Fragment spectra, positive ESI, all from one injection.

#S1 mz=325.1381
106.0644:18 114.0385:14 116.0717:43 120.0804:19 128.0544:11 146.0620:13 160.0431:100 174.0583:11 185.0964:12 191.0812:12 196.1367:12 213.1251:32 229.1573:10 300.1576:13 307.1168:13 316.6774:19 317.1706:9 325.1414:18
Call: Best ion formula, uncertain: C15H21N2O6+. This spectrum alone may not be enough to confirm it. It comes off at 169 s.

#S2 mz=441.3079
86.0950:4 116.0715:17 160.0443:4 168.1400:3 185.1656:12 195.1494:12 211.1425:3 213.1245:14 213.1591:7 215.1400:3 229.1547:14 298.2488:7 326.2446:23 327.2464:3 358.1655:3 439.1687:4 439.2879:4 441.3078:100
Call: Best ion formula, uncertain: C22H41N4O5+. Confidence 0.59. It comes off at 169 s.
Annotated peaks: 116.0715: C5H10NO2+ | 185.1656: C10H21N2O+ | 195.1494: C11H19N2O+ | 213.1245: C10H17N2O3+ | 213.1591: C11H21N2O2+ | 215.1400: C10H19N2O3+ | 229.1547: C11H21N2O3+ | 298.2488: C16H32N3O2+ (loss of C6H9NO3) | 326.2446: C17H32N3O3+ (loss of C5H9NO2) | 441.3078: C22H41N4O5+ (precursor)

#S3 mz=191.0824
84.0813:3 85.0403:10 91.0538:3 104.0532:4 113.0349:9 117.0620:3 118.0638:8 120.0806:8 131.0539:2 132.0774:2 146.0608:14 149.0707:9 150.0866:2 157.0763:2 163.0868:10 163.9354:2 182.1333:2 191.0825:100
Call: Best ion formula, uncertain: C10H11N2O2+. Confidence 0.74. It comes off at 170 s.
Annotated peaks: 85.0403: C3H5N2O+ (loss of C7H6O) | 91.0538: C7H7+ (loss of C3H4N2O2) | 113.0349: C4H5N2O2+ (loss of C6H6) | 120.0806: C8H10N+ (loss of C2HNO2) | 146.0608: C9H8NO+ (loss of CH3NO) | 149.0707: C8H9N2O+ (loss of C2H2O) | 163.0868: C9H11N2O+ (loss of CO) | 191.0825: C10H11N2O2+ (precursor)

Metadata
Source: Mus musculus
MS platform: maXis
Preparation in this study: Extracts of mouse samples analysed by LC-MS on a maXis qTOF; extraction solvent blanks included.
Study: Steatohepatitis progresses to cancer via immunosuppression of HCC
